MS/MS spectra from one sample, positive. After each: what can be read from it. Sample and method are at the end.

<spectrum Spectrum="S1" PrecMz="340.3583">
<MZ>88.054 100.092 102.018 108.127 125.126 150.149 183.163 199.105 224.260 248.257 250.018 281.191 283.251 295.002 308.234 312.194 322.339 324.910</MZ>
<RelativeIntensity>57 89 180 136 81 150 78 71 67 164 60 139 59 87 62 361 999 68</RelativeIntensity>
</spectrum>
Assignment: Tentative composition C22H46NO+. This scan alone may not settle the call. Some main peaks are unassigned, so the spectrum may be mixed. Eluted at 732 s.

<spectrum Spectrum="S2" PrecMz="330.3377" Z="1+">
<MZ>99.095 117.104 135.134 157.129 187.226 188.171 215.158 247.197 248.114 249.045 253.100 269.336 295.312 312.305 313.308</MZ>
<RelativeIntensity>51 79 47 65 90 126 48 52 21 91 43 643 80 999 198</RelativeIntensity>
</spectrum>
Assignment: Tentative composition C20H44NO2+. Some main peaks are unassigned, so the spectrum may be mixed. Eluted at 704 s.

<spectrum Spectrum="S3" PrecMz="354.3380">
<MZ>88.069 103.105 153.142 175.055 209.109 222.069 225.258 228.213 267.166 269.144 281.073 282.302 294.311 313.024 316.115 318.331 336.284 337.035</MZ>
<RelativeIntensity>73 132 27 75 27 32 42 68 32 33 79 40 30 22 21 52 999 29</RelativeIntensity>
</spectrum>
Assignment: Tentative composition C22H44NO2+. This scan alone may not settle the call. Some main peaks are unassigned, so the spectrum may be mixed. Eluted at 748 s.

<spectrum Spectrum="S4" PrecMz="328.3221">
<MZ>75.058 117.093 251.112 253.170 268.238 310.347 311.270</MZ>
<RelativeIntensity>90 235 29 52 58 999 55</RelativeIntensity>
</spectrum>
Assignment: Tentative composition C20H42NO2+. Some main peaks are unassigned, so the spectrum may be mixed. Eluted at 737 s.

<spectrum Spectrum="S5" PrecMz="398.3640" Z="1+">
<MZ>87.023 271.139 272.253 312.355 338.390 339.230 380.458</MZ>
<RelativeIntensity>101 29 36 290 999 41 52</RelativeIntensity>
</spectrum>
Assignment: Tentative composition C24H48NO3+. This scan alone may not settle the call. Some main peaks are unassigned, so the spectrum may be mixed. Eluted at 736 s.

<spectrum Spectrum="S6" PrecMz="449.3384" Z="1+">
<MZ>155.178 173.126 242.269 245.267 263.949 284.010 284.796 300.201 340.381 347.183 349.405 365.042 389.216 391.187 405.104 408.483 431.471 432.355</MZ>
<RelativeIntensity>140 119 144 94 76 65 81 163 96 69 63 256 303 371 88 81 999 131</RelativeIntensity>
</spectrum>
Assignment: Tentative composition C26H45N2O4+. This scan alone may not settle the call. Some main peaks are unassigned, so the spectrum may be mixed. Eluted at 721 s.

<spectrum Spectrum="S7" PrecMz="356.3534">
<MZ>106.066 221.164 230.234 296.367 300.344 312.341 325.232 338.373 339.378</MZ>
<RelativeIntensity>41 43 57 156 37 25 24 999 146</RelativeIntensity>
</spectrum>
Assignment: Composition C22H46NO2+; not identified further. This scan alone may not settle the call. Some main peaks are unassigned, so the spectrum may be mixed. Eluted at 744 s.

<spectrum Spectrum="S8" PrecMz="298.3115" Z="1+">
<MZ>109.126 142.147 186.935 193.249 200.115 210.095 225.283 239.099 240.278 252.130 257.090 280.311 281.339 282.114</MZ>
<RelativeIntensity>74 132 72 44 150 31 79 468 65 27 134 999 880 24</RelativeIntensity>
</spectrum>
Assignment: Tentative composition C19H40NO+. Some main peaks are unassigned, so the spectrum may be mixed. Eluted at 719 s.

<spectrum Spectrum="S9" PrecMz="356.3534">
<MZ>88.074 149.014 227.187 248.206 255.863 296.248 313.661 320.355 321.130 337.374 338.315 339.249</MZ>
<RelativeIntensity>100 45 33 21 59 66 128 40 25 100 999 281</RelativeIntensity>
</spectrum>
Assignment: Composition C22H46NO2+; not identified further. Eluted at 724 s.

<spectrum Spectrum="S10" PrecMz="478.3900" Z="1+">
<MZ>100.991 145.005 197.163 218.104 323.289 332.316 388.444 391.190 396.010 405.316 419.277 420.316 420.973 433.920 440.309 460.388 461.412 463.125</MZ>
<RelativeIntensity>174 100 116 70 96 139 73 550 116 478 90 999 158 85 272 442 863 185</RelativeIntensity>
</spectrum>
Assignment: Tentative composition C29H52NO4+. Some main peaks are unassigned, so the spectrum may be mixed. Eluted at 715 s.

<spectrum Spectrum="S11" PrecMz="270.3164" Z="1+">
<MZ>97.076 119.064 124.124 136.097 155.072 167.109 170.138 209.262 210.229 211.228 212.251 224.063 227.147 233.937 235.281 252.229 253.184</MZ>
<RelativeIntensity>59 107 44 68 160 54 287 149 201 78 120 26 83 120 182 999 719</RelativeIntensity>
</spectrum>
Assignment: Tentative composition C18H40N+. Some main peaks are unassigned, so the spectrum may be mixed. Eluted at 745 s.

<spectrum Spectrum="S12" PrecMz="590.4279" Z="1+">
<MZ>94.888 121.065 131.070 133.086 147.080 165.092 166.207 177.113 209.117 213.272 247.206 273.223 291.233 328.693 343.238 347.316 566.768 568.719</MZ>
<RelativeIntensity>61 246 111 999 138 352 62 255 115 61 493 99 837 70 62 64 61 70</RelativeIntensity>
<assignment>"" "C8H9O+" "C6H11O3+" "" "C10H11O+" "C10H13O2+" "" "" "C12H17O3+" "" "C17H27O+" "C19H29O+" "C19H31O2+" "" "" "C20H43O4+" "" ""</assignment>
</spectrum>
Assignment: Tentatively CCCCCCCCCc1ccc(OCCOCCOCCOCCOCCOCCOCCOCCO)cc1 or a related isomer (C31H56O9, [M+NH4]+). Estimated probability 0.52. Eluted at 760 s.
Structure candidates for C31H56O9 [M+NH4]+, most likely first: CCCCCCCCCc1ccc(OCCOCCOCCOCCOCCOCCOCCOCCO)cc1, p=0.33; CCC(C)CCC(CC)c1ccc(OCCOCCOCCOCCOCCOCCOCCOCCO)cc1, p=0.04; CCCCCCC(C)(C)c1ccc(OCCOCCOCCOCCOCCOCCOCCOCCO)cc1, p=0.04; CCCCC(CCCC)c1ccc(OCCOCCOCCOCCOCCOCCOCCOCCO)cc1, p=0.03; something else, p=0.56

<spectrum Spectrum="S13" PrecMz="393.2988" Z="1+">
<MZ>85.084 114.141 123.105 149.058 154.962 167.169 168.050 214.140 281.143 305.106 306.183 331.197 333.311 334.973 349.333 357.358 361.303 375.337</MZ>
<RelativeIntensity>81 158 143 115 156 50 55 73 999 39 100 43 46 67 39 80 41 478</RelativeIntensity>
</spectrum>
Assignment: Composition C22H42NaO4+; not identified further. Another ion of the same compound would help confirm this. Some main peaks are unassigned, so the spectrum may be mixed. Eluted at 730 s.

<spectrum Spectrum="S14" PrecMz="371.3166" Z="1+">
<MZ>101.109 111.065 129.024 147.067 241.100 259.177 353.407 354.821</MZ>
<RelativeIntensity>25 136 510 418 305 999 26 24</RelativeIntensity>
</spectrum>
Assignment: Composition C22H43O4+; not identified further. This scan alone may not settle the call. Some main peaks are unassigned, so the spectrum may be mixed. Eluted at 729 s.

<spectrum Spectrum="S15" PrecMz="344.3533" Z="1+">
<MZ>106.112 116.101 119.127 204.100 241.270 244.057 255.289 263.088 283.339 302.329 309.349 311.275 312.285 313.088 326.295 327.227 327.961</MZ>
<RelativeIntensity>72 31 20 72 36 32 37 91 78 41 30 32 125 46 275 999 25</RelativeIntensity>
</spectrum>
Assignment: Tentative composition C21H46NO2+. This scan alone may not settle the call. Some main peaks are unassigned, so the spectrum may be mixed. Eluted at 705 s.

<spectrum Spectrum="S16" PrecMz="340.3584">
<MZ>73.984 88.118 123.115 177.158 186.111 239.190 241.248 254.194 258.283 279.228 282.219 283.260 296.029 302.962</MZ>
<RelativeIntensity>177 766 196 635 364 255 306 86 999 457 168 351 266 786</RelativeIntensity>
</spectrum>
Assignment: Tentative composition C22H46NO+. This scan alone may not settle the call. Some main peaks are unassigned, so the spectrum may be mixed. Eluted at 758 s.

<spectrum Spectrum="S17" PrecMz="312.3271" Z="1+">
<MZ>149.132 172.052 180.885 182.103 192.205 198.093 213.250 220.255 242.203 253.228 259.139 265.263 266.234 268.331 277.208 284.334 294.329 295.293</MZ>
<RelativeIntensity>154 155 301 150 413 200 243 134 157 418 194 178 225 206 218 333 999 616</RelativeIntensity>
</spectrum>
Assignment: Tentative composition C20H42NO+. This scan alone may not settle the call. Some main peaks are unassigned, so the spectrum may be mixed. Eluted at 752 s.

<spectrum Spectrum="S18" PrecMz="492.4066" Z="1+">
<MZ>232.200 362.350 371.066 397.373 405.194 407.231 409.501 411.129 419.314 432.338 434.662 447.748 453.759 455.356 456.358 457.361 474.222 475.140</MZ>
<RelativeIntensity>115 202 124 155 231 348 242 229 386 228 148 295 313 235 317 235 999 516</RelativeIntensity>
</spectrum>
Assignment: Tentative composition C30H54NO4+. This scan alone may not settle the call. Some main peaks are unassigned, so the spectrum may be mixed. Eluted at 716 s.

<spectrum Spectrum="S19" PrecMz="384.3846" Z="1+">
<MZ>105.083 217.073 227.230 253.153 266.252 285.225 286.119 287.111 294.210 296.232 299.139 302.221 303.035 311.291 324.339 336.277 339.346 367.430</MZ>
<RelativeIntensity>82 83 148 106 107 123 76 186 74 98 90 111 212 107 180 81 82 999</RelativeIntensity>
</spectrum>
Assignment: Tentative composition C24H50NO2+. Some main peaks are unassigned, so the spectrum may be mixed. Eluted at 733 s.

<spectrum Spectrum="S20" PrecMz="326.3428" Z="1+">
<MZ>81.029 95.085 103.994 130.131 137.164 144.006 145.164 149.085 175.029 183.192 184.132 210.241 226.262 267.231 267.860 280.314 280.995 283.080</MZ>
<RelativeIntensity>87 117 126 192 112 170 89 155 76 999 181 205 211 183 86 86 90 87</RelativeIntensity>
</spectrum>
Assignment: Tentative composition C21H44NO+. This scan alone may not settle the call. Some main peaks are unassigned, so the spectrum may be mixed. Eluted at 750 s.

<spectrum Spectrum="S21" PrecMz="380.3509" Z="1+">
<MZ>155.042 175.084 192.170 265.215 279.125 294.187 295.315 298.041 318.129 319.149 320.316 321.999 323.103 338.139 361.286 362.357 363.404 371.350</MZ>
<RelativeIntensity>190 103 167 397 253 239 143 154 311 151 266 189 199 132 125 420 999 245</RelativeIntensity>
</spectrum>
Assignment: Tentative composition C22H47NNaO2+. Another ion of the same compound would help confirm this. Some main peaks are unassigned, so the spectrum may be mixed. Eluted at 711 s.

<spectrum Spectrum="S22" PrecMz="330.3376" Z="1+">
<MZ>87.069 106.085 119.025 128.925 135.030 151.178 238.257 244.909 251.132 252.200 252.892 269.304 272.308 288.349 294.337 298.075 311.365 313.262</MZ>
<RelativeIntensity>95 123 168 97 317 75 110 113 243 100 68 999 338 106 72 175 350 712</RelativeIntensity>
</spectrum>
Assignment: Tentative composition C20H44NO2+. Some main peaks are unassigned, so the spectrum may be mixed. Eluted at 744 s.

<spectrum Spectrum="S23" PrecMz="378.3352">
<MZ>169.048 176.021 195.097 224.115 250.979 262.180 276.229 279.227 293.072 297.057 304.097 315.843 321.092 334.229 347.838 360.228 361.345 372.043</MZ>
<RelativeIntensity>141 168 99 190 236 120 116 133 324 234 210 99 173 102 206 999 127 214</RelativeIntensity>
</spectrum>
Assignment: Tentative composition C22H45NNaO2+. Another ion of the same compound would help confirm this. Some main peaks are unassigned, so the spectrum may be mixed. Eluted at 759 s.

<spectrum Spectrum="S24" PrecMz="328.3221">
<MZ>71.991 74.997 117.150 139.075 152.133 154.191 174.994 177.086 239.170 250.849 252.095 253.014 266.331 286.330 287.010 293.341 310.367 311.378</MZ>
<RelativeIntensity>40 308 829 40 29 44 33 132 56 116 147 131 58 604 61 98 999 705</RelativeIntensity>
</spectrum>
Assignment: Tentative composition C20H42NO2+. Some main peaks are unassigned, so the spectrum may be mixed. Eluted at 708 s.

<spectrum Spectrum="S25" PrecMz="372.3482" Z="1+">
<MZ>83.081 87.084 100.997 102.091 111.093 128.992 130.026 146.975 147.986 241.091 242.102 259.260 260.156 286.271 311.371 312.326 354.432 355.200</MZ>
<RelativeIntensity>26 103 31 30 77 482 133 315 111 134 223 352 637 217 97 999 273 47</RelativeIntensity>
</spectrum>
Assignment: Composition C22H46NO3+; not identified further. Some main peaks are unassigned, so the spectrum may be mixed. Eluted at 727 s.

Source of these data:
Species: Homo sapiens
Mass spectrometer: LTQ Orbitrap Velos
Material: cells
Time: 48 h
Treatment: viral protein ORF3a plasmid
Strain: HEK293T
Study: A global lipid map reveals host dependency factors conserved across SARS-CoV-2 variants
